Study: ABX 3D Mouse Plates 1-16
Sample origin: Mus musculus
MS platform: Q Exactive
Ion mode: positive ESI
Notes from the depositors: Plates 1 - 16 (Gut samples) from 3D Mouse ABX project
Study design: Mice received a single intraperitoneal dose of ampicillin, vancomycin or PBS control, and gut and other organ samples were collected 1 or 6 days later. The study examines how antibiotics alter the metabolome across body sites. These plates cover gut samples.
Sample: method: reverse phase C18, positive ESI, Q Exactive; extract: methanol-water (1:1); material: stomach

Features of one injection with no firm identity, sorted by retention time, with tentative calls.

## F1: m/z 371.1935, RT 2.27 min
55.9269 3
60.0449 3
70.0655 39 C4H8N+
72.0812 20 C4H10N+
84.0446 100 C4H6NO+
84.0810 14 C5H10N+
86.0966 81 C5H12N+
110.0718 4
115.0868 4
129.0661 94 C5H9N2O2+
129.1026 7 C6H13N2O+
132.1022 44 C6H14NO2+
136.0759 6 C8H10NO+
141.0677 3
164.1471 4
195.0770 16 C9H11N2O3+
197.1288 16 C10H17N2O2+
212.1030 25 C9H14N3O3+
221.1165 3
223.0715 4 C10H11N2O4+
231.7809 4
240.0980 51 C10H14N3O4+
242.1513 4 C11H20N3O3+
243.1337 16 C11H19N2O4+
301.9272 3
309.3424 3
354.1655 4 C16H24N3O6+
ID: C16H27N4O6+; most likely C16H26N4O6 as [M+H]+. No structure assigned.
Candidates for C16H26N4O6 [M+H]+, with the chance of each: CC(C)CC(NC(=O)C(CCC(N)=O)NC(=O)C1CCC(=O)N1)C(=O)O (in silico), p=9%; CCC(C)C(NC(=O)C(CCC(N)=O)NC(=O)C1CCC(=O)N1)C(=O)O (in silico), p=3%; other, p=88%

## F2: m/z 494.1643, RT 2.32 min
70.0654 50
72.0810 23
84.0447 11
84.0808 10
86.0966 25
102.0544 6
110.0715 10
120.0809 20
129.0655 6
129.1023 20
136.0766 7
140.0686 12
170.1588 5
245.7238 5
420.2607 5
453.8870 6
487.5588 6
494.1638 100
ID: Low-mass fragments fit 136.0766 C8H10NO+, 129.0655 C5H9N2O2+, 120.0809 C8H10N+, 102.0544 C4H8NO2+, 86.0966 C5H12N+, 84.0808 C5H10N+, 84.0447 C4H6NO+, 72.0810 C4H10N+, 70.0654 C4H8N+. Often a marker: 120.0809 (phenylalanine immonium), 86.0966 (leucine or isoleucine immonium), 84.0808 (lysine or pipecolate immonium); isomers are possible.

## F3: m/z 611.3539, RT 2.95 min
60.0447 5 C2H6NO+
70.0656 83 C4H8N+
70.9700 4
72.0810 29 C4H10N+
84.0447 33 C4H6NO+
84.0809 29 C5H10N+
86.0966 100 C5H12N+
87.0999 6
101.0710 29 C4H9N2O+
110.0714 11 C5H8N3+
120.0808 8 C8H10N+
128.0820 10 C5H10N3O+
129.0656 20 C5H9N2O2+
129.1022 25 C6H13N2O+
131.1181 8 C6H15N2O+
136.0758 8 C8H10NO+
146.0931 6 C5H12N3O2+
239.1159 9
240.0986 20
242.1504 22 C11H20N3O3+
257.1245 17
323.7907 5
353.1845 5
538.7365 7
ID: Ion formula probably C27H47N8O8+. This ion alone may not settle the call.

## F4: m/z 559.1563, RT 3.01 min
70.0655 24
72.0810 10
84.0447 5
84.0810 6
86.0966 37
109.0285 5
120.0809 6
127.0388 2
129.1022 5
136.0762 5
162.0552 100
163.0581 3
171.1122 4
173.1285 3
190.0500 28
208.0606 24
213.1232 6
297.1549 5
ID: Formula candidates: C26H27N2O12+, score 0.24. Low-mass fragments fit 120.0809 C8H10N+, 86.0966 C5H12N+, 84.0810 C5H10N+, 72.0810 C4H10N+, 70.0655 C4H8N+. Often a marker: 86.0966 (leucine or isoleucine immonium), 70.0655 (proline immonium); isomers are possible.

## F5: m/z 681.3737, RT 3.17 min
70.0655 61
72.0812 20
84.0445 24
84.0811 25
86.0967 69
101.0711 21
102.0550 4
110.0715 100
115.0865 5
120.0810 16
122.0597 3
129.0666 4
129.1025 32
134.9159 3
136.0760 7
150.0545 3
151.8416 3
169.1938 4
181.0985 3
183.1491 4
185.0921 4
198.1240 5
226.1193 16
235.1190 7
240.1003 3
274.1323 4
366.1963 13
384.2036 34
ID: Low-mass fragments fit 136.0760 C8H10NO+, 129.1025 C6H13N2O+, 120.0810 C8H10N+, 110.0715 C5H8N3+, 101.0711 C4H9N2O+, 86.0967 C5H12N+, 84.0811 C5H10N+, 84.0445 C4H6NO+, 72.0812 C4H10N+, 70.0655 C4H8N+. Often a marker: 120.0810 (phenylalanine immonium), 110.0715 (histidine immonium), 86.0967 (leucine or isoleucine immonium); isomers are possible.

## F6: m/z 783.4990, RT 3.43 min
56.0500 5 C3H6N+
70.0656 100 C4H8N+
70.9750 4
71.0693 4
72.0811 9 C4H10N+
84.0447 39 C4H6NO+
84.0811 7 C5H10N+
86.0966 65 C5H12N+
101.0710 21 C4H9N2O+
105.0664 6 C3H9N2O2+
110.0716 10 C5H8N3+
115.0875 4 C5H11N2O+
120.0808 6 C8H10N+
129.0664 8 C5H9N2O2+
129.1025 10 C6H13N2O+
136.0761 7 C8H10NO+
147.0765 7 C5H11N2O3+
183.1498 25 C10H19N2O+
199.1802 7 C11H23N2O+
211.1442 17 C11H19N2O2+
217.0819 5 C8H13N2O5+
226.1198 6 C10H16N3O3+
234.1088 10 C8H16N3O5+
314.2505 4
320.0683 5
341.8628 5
365.6624 5
444.2468 17 C19H34N5O7+
ID: C42H67N6O8+; most likely C21H33N3O4 as [2M+H]+. No structure assigned. This ion alone may not settle the call.

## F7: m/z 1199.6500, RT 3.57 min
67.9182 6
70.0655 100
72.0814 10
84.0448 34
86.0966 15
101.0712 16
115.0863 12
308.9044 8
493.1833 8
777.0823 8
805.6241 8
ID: Low-mass fragments fit 115.0863 C5H11N2O+, 101.0712 C4H9N2O+, 86.0966 C5H12N+, 84.0448 C4H6NO+, 72.0814 C4H10N+, 70.0655 C4H8N+. Often a marker: 84.0448 (glutamate or glutamine fragment), 70.0655 (proline immonium); isomers are possible.

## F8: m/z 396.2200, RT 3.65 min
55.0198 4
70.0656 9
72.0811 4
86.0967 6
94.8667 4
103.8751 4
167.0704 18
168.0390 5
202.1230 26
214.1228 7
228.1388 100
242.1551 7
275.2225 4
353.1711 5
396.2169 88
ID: Formula candidates: C21H34NO4S+, score 0.50. Low-mass fragments fit 86.0967 C5H12N+, 70.0656 C4H8N+.

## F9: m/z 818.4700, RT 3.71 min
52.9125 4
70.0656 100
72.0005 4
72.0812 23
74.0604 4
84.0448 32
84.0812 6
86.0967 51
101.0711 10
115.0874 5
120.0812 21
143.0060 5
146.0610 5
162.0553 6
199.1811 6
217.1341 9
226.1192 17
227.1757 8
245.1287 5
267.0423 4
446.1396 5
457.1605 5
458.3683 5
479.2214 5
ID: Low-mass fragments fit 120.0812 C8H10N+, 101.0711 C4H9N2O+, 86.0967 C5H12N+, 84.0812 C5H10N+, 84.0448 C4H6NO+, 72.0812 C4H10N+, 70.0656 C4H8N+. Often a marker: 120.0812 (phenylalanine immonium), 86.0967 (leucine or isoleucine immonium), 84.0448 (glutamate or glutamine fragment); isomers are possible.

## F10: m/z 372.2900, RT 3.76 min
69.0703 2
70.0653 3
84.0813 3
86.0967 100 C5H12N+
91.9309 3
146.1179 19 C7H16NO2+
182.0540 2
199.1809 40
227.1765 14
249.8355 3
259.2026 3
329.6907 3
337.8414 3
ID: Ion formula probably C24H38NO2+. This ion alone may not settle the call.

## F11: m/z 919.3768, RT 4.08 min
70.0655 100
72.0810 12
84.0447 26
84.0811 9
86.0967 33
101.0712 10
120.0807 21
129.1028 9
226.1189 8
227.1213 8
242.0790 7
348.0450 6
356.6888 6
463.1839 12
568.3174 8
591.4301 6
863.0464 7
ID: Low-mass fragments fit 129.1028 C6H13N2O+, 120.0807 C8H10N+, 101.0712 C4H9N2O+, 86.0967 C5H12N+, 84.0811 C5H10N+, 84.0447 C4H6NO+, 72.0810 C4H10N+, 70.0655 C4H8N+. Often a marker: 120.0807 (phenylalanine immonium), 86.0967 (leucine or isoleucine immonium), 84.0447 (glutamate or glutamine fragment); isomers are possible.

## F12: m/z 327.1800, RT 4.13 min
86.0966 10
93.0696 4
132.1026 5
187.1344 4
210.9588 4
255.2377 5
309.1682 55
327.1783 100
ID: Low-mass fragments fit 132.1026 C6H14NO2+, 93.0696 C7H9+, 86.0966 C5H12N+. Often a marker: 86.0966 (leucine or isoleucine immonium); isomers are possible.

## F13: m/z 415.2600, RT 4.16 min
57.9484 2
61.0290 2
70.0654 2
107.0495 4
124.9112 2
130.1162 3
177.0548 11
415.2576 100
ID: Low-mass fragments fit 107.0495 C7H7O+, 70.0654 C4H8N+, 61.0290 C2H5O2+. Often a marker: 70.0654 (proline immonium); isomers are possible.

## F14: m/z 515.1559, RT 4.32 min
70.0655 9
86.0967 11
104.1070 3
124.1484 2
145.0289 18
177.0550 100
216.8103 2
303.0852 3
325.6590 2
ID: Low-mass fragments fit 86.0967 C5H12N+, 70.0655 C4H8N+.

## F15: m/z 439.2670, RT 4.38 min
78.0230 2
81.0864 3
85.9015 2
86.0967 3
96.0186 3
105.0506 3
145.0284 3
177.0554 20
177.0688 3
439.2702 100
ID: Low-mass fragments fit 96.0186 C3H2N3O+, 86.0967 C5H12N+. Often a marker: 86.0967 (leucine or isoleucine immonium); isomers are possible.

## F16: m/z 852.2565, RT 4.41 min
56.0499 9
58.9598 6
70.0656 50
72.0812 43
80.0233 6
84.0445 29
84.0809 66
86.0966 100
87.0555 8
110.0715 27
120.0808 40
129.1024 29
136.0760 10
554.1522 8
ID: Low-mass fragments fit 136.0760 C8H10NO+, 129.1024 C6H13N2O+, 120.0808 C8H10N+, 110.0715 C5H8N3+, 87.0555 C3H7N2O+, 86.0966 C5H12N+, 84.0809 C5H10N+, 84.0445 C4H6NO+, 72.0812 C4H10N+, 70.0656 C4H8N+, 56.0499 C3H6N+. Often a marker: 120.0808 (phenylalanine immonium), 110.0715 (histidine immonium), 86.0966 (leucine or isoleucine immonium); isomers are possible.

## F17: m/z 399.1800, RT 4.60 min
58.9211 4
71.0866 4
128.1355 4
195.0995 100 C9H16NaO3+
225.0231 4
279.7531 4
301.2138 21 C18H30NaO2+
317.2100 19 C18H30NaO3+
319.2249 20 C18H32NaO3+
335.2199 16 C18H32NaO4+
399.1794 9 C18H32NaO6S+ (precursor)
ID: C18H32NaO6S+; most likely C18H32O6S as [M+Na]+. No structure assigned. This scan alone may not settle the call.

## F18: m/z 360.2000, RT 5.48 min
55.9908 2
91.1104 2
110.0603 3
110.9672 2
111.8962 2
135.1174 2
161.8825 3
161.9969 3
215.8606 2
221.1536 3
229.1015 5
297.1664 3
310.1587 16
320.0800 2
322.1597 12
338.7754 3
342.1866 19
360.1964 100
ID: Low-mass fragments fit 135.1174 C10H15+, 110.0603 C6H8NO+.

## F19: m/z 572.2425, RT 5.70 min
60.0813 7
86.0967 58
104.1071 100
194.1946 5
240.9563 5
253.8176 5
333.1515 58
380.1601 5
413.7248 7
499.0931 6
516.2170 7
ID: Low-mass fragments fit 104.1071 C5H14NO+, 86.0967 C5H12N+, 60.0813 C3H10N+. Often a marker: 104.1071 (choline), 86.0967 (leucine or isoleucine immonium); isomers are possible.
